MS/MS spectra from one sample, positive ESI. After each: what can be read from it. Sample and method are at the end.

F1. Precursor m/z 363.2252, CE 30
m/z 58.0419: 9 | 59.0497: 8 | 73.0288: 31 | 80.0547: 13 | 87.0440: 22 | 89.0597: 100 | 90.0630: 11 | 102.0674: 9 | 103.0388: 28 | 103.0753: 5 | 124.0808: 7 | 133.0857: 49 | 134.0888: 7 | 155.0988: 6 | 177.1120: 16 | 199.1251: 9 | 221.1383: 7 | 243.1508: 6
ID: Fragments with one fitting formula: 103.0388 C4H7O3+, 89.0597 C4H9O2+, 87.0440 C4H7O2+, 73.0288 C3H5O2+, 59.0497 C3H7O+. Possible markers: 89.0597 (polyethylene glycol unit). No confident formula. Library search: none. The spectrum may be mixed. tR 465 s.

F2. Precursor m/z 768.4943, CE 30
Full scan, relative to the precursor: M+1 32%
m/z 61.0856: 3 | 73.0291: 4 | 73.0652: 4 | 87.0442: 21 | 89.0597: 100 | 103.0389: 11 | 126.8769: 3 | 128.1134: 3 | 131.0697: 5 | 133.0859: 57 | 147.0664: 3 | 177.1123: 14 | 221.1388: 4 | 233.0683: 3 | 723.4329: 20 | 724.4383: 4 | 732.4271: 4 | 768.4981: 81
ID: Likely formula C34H70O17 ([M+NH4]+, ion C34H74NO17+). tR 467 s.
Candidates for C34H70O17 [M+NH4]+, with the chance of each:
- CCOCCOCCOCCOCCOCCOCCOCCOCCOCCOCCOCCOCCOCCOCCOCCOCCO (in silico) 0.14
- none of these 0.86
Peak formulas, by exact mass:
- 73.0291: C3H5O2+
- 87.0442: C4H7O2+
- 89.0597: C4H9O2+
- 103.0389: C4H7O3+
- 131.0697: C6H11O3+
- 177.1123: C8H17O4+
- 221.1388: C10H21O5+
- 768.4981: C34H74NO17+ precursor

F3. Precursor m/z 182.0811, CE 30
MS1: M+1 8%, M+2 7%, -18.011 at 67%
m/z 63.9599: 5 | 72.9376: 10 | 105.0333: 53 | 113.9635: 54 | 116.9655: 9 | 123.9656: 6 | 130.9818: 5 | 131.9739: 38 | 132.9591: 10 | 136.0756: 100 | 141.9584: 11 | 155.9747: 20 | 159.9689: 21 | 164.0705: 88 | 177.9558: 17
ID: Ion formula probably C9H12NO3+. tR 465 s.
Candidates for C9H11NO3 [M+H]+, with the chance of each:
- Tyrosine, NC(Cc1ccc(O)cc1)C(=O)O 0.11
- none of these 0.89
Peak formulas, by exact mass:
- 105.0333: C7H5O+ (C2H7NO2 lost)
- 136.0756: C8H10NO+ (CH2O2 lost)
- 164.0705: C9H10NO2+ (H2O lost)

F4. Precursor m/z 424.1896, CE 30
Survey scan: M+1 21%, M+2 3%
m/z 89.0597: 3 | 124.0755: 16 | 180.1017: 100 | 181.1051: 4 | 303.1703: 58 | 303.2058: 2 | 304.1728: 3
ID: Tentative formulas, best first: C20H30N3O5S+ (97% of fragment height). Top candidate: [M+H]+ of C20H29N3O5S. If C20H30N3O5S+: main product ions: 303.1703 C17H23N2O3+, 180.1017 C10H14NO2+, 124.0755 C7H10NO+. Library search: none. tR 466 s.

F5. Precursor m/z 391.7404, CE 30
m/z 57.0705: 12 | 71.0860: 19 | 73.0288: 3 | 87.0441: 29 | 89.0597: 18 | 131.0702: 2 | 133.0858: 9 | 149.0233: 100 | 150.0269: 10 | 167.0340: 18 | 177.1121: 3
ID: Fragments with one fitting formula: 89.0597 C4H9O2+, 87.0441 C4H7O2+, 71.0860 C5H11+, 57.0705 C4H9+. Possible markers: 89.0597 (polyethylene glycol unit). No confident formula. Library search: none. The spectrum may be mixed. tR 463 s.

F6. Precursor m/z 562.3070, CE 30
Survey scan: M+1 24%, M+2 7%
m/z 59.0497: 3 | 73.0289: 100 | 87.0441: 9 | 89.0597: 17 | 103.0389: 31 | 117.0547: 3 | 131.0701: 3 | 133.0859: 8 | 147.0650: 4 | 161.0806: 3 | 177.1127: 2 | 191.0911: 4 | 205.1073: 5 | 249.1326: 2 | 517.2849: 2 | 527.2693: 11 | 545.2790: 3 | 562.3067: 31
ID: Likely formula C23H44O14 ([M+NH4]+, ion C23H48NO14+). Class: Carboxylic acids and derivatives. tR 464 s.
Candidates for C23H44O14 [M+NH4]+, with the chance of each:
- O=COCCOCCOCCOCCOCCOCCOCCOCCOCCOCCOCC(=O)O (in silico) 0.15
- COC(=O)COCCOCCOCCOCCOCCOCCOCCOCCOCCOCC(=O)O 0.06
- none of these 0.79
Peak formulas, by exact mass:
- 73.0289: C3H5O2+
- 87.0441: C4H7O2+
- 89.0597: C4H9O2+
- 103.0389: C4H7O3+
- 147.0650: C6H11O4+
- 191.0911: C8H15O5+
- 205.1073: C9H17O5+
- 527.2693: C23H43O13+ (H2O + NH3 lost)
- 562.3067: C23H48NO14+ precursor

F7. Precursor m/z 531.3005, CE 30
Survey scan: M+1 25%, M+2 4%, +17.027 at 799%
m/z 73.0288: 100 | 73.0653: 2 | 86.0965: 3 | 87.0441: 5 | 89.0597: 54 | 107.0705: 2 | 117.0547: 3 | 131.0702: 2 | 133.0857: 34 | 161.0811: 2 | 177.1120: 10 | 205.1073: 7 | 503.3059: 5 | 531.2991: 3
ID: Ion formula probably C23H47O13+. tR 461 s.
Candidates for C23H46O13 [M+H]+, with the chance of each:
- O=C(O)CCOCCOCCOCCOCCOCCOCCOCCOCCOCCOCCO 0.11
- O=COCCOCCOCCOCCOCCOCCOCCOCCOCCOCCOCCO (in silico) 0.07
- COC(=O)COCCOCCOCCOCCOCCOCCOCCOCCOCCOCCO 0.06
- none of these 0.76
Peak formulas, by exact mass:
- 73.0288: C3H5O2+
- 87.0441: C4H7O2+
- 89.0597: C4H9O2+
- 177.1120: C8H17O4+
- 205.1073: C9H17O5+
- 503.3059: C22H47O12+ (CO lost)
- 531.2991: C23H47O13+ precursor

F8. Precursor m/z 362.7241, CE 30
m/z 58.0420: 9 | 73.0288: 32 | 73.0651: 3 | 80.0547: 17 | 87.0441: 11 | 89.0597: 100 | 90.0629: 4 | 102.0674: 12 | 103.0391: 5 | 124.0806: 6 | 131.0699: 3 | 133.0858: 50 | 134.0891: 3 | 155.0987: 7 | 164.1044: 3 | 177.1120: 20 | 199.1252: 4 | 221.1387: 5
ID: Fragments with one fitting formula: 103.0391 C4H7O3+, 89.0597 C4H9O2+, 87.0441 C4H7O2+, 73.0288 C3H5O2+. Possible markers: 89.0597 (polyethylene glycol unit). No confident formula. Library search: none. The spectrum may be mixed. tR 463 s.

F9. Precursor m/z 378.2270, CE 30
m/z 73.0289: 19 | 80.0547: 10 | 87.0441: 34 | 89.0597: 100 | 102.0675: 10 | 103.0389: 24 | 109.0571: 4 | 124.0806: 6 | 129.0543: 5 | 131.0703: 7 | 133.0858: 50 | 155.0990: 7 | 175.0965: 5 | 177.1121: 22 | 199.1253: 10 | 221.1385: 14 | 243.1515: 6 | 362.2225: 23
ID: Tentative formulas, best first: C21H32NO5+ (70% of fragment height). If C21H32NO5+: assigned ions: 175.0965 C8H15O4+, 131.0703 C6H11O3+, 129.0543 C6H9O3+, 103.0389 C4H7O3+, 87.0441 C4H7O2+, 73.0289 C3H5O2+. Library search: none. The spectrum may be mixed. tR 469 s.

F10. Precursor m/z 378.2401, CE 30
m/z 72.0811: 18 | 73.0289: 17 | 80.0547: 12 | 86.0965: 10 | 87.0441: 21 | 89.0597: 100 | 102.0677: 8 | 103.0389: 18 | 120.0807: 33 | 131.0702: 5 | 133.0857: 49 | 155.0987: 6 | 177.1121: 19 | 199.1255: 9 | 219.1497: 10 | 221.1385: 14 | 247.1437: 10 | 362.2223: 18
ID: Tentatively Val-Leu-Phe, CC(C)CC(NC(=O)C(N)C(C)C)C(=O)NC(Cc1ccccc1)C(=O)O or a related isomer (C20H31N3O4, [M+H]+). tR 462 s.
Peak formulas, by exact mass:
- 72.0811: C4H10N+
- 73.0289: C3H5O2+
- 86.0965: C5H12N+
- 87.0441: C4H7O2+
- 103.0389: C4H7O3+
- 120.0807: C8H10N+
- 131.0702: C6H11O3+
- 219.1497: C13H19N2O+
- 247.1437: C14H19N2O2+

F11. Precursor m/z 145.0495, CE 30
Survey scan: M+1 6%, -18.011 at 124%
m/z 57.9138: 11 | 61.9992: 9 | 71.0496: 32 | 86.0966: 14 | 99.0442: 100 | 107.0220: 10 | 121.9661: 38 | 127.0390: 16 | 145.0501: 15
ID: Precursor loses H2O to 127.0390, CH2O2 to 99.0442, C2H2O3 to 71.0496. Fragments with one fitting formula: 127.0390 C6H7O3+, 99.0442 C5H7O2+, 71.0496 C4H7O+. No confident formula. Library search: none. tR 463 s.

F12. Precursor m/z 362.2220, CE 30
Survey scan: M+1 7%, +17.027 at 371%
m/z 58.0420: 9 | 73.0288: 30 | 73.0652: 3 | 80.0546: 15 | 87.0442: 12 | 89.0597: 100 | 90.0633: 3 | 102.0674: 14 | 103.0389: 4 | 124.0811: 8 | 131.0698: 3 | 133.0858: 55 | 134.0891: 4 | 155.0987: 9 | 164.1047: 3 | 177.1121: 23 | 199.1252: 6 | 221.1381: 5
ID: Fragments with one fitting formula: 89.0597 C4H9O2+, 87.0442 C4H7O2+, 73.0288 C3H5O2+. Possible markers: 89.0597 (polyethylene glycol unit). No confident formula. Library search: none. tR 461 s.

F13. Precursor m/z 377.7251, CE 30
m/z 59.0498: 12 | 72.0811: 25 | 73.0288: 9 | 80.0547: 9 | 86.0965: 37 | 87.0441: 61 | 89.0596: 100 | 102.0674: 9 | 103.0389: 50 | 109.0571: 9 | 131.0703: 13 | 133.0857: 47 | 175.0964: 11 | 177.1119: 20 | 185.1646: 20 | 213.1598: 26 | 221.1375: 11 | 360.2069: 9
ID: Fragments with one fitting formula: 131.0703 C6H11O3+, 103.0389 C4H7O3+, 89.0596 C4H9O2+, 87.0441 C4H7O2+, 86.0965 C5H12N+, 73.0288 C3H5O2+, 72.0811 C4H10N+, 59.0498 C3H7O+. Possible markers: 89.0596 (polyethylene glycol unit), 86.0965 (leucine or isoleucine immonium). No confident formula. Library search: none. The spectrum may be mixed. tR 466 s.

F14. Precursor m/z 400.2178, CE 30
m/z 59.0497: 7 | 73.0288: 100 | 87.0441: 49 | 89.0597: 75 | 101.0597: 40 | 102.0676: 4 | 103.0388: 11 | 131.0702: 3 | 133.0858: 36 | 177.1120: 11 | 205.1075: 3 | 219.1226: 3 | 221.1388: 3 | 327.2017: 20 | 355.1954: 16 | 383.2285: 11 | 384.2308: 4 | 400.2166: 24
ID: Ion formula probably C16H34NO10+. The spectrum may be mixed. tR 463 s.
Candidates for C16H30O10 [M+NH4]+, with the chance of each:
- O=C(O)CCOCCOCCOCCOCCOCCOCCC(=O)O 0.24
- O=COCCOCCOCCOCCOCCOCCOCCOC=O (in silico) 0.04
- none of these 0.72
Peak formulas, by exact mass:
- 59.0497: C3H7O+
- 73.0288: C3H5O2+
- 87.0441: C4H7O2+
- 89.0597: C4H9O2+
- 101.0597: C5H9O2+
- 103.0388: C4H7O3+
- 177.1120: C8H17O4+
- 327.2017: C14H31O8+ (C2H3NO2 lost)
- 355.1954: C15H31O9+ (CH3NO lost)
- 400.2166: C16H34NO10+ precursor

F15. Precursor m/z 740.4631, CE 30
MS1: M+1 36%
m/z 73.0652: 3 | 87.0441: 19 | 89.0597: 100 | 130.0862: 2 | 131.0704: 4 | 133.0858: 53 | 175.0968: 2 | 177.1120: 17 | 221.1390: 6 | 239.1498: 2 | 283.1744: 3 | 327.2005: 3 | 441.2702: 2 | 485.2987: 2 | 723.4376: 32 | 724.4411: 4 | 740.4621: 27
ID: Likely HO-PEG16-OH, OCCOCCOCCOCCOCCOCCOCCOCCOCCOCCOCCOCCOCCOCCOCCOCCO (C32H66O17, [M+NH4]+). Class: Organooxygen compounds. tR 462 s.
Candidates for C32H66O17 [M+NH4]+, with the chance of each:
- HO-PEG16-OH, OCCOCCOCCOCCOCCOCCOCCOCCOCCOCCOCCOCCOCCOCCOCCOCCO 0.82
- none of these 0.18
Peak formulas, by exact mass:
- 87.0441: C4H7O2+
- 89.0597: C4H9O2+ from *CCOCCO
- 131.0704: C6H11O3+
- 177.1120: C8H17O4+ from *CCOCCOCCOCCO
- 221.1390: C10H21O5+ from *CCOCCOCCOCCOCCO
- 723.4376: C32H67O17+ (NH3 lost)
- 740.4621: C32H70NO17+ precursor

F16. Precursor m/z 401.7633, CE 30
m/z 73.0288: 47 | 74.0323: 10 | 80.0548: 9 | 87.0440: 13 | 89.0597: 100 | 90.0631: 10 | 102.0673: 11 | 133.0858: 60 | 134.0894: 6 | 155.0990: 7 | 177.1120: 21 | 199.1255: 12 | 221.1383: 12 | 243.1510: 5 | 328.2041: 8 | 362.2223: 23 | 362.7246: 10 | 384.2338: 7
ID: Fragments with one fitting formula: 89.0597 C4H9O2+, 87.0440 C4H7O2+, 73.0288 C3H5O2+. Possible markers: 89.0597 (polyethylene glycol unit). No confident formula. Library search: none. The spectrum may be mixed. tR 468 s.

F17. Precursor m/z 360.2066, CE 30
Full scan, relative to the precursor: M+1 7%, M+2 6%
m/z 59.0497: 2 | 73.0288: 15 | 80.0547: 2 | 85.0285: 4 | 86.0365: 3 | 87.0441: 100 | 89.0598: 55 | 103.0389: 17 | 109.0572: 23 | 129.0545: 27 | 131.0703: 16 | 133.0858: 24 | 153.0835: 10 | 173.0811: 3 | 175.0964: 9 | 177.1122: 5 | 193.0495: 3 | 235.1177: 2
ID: Fragments with one fitting formula: 131.0703 C6H11O3+, 129.0545 C6H9O3+, 103.0389 C4H7O3+, 89.0598 C4H9O2+, 87.0441 C4H7O2+, 73.0288 C3H5O2+. Possible markers: 89.0598 (polyethylene glycol unit). No confident formula. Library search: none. tR 469 s.

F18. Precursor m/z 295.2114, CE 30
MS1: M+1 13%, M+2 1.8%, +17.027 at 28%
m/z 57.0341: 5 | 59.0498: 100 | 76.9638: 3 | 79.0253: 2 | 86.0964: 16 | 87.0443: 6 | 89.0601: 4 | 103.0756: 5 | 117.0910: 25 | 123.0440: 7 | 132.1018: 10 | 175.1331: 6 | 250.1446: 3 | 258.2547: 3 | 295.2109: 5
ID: Fragments with one fitting formula: 132.1018 C6H14NO2+, 117.0910 C6H13O2+, 87.0443 C4H7O2+, 86.0964 C5H12N+, 59.0498 C3H7O+. Possible markers: 86.0964 (leucine or isoleucine immonium). No confident formula. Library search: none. tR 469 s.

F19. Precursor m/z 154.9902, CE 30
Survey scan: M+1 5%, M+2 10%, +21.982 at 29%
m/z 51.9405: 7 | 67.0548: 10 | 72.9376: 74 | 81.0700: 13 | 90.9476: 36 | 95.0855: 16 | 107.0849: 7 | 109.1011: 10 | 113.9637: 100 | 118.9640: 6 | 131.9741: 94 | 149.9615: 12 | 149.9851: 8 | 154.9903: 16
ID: Likely inorganic or metal-containing ion. tR 469 s.

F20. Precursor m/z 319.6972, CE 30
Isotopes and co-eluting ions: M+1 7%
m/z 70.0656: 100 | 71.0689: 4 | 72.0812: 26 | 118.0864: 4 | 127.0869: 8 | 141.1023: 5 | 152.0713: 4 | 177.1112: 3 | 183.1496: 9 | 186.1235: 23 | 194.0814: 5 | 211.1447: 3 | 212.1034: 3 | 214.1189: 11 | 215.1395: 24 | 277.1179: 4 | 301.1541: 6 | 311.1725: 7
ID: Fragments with one fitting formula: 72.0812 C4H10N+, 70.0656 C4H8N+. Possible markers: 70.0656 (proline immonium). No confident formula. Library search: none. tR 463 s.

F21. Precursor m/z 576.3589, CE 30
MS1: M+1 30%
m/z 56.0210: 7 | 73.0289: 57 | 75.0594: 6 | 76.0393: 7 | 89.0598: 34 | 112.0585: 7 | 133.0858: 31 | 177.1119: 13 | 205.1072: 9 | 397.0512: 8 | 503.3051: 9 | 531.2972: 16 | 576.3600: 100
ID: Ion formula probably C25H54NO13+. tR 464 s.
Candidates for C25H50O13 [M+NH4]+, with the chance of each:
- CCOC(=O)CCOCCOCCOCCOCCOCCOCCOCCOCCOCCOCCO 0.24
- OCCOCCOCCOCCOCCOCCOCCOCCOCCOCCOCCOCC1CO1 0.17
- none of these 0.59
Peak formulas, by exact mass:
- 73.0289: C3H5O2+
- 89.0598: C4H9O2+
- 177.1119: C8H17O4+
- 205.1072: C9H17O5+
- 503.3051: C22H47O12+ (C3H7NO lost)
- 576.3600: C25H54NO13+ precursor

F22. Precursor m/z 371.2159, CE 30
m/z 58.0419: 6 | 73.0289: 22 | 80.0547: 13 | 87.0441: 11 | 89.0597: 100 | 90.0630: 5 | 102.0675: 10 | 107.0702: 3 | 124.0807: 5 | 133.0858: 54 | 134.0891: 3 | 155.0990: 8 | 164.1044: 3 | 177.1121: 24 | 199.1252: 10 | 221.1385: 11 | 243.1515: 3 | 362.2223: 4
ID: Fragments with one fitting formula: 89.0597 C4H9O2+, 87.0441 C4H7O2+, 73.0289 C3H5O2+. Possible markers: 89.0597 (polyethylene glycol unit). No confident formula. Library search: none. The spectrum may be mixed. tR 466 s.

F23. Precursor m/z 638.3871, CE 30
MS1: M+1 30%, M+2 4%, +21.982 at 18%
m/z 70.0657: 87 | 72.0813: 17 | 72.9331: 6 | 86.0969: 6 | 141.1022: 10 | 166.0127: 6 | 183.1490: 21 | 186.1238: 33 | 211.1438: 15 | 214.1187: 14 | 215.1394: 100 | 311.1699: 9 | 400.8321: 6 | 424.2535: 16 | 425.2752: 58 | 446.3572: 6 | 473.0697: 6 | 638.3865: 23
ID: Likely formula C30H51N7O8 ([M+H]+, ion C30H52N7O8+). tR 464 s.
Peak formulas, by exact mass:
- 70.0657: C4H8N+
- 72.0813: C4H10N+
- 86.0969: C5H12N+
- 141.1022: C7H13N2O+
- 166.0127: C7H4NO4+
- 183.1490: C10H19N2O+
- 186.1238: C8H16N3O2+
- 211.1438: C11H19N2O2+
- 214.1187: C9H16N3O3+
- 215.1394: C10H19N2O3+
- 424.2535: C20H34N5O5+
- 425.2752: C21H37N4O5+
- 638.3865: C30H52N7O8+ precursor

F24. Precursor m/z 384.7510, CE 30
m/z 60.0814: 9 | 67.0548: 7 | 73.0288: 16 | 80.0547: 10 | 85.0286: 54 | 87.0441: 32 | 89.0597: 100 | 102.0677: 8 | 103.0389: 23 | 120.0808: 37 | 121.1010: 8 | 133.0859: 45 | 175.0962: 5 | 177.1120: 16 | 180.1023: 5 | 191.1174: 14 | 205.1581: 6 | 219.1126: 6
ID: Fragments with one fitting formula: 121.1010 C9H13+, 120.0808 C8H10N+, 103.0389 C4H7O3+, 89.0597 C4H9O2+, 87.0441 C4H7O2+, 85.0286 C4H5O2+, 73.0288 C3H5O2+, 67.0548 C5H7+, 60.0814 C3H10N+. Possible markers: 120.0808 (phenylalanine immonium), 89.0597 (polyethylene glycol unit), 85.0286 (the acylcarnitine marker). No confident formula. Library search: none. The spectrum may be mixed. tR 469 s.

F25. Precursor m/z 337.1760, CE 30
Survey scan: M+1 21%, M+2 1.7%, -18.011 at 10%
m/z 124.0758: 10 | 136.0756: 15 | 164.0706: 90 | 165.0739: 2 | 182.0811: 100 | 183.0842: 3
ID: Likely formula C17H24N2O5 ([M+H]+, ion C17H25N2O5+). This scan alone may not settle the call. tR 464 s.
Peak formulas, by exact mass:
- 124.0758: C7H10NO+
- 136.0756: C8H10NO+
- 164.0706: C9H10NO2+
- 182.0811: C9H12NO3+

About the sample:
Instrument: Thermo Scientific Q Exactive Plus
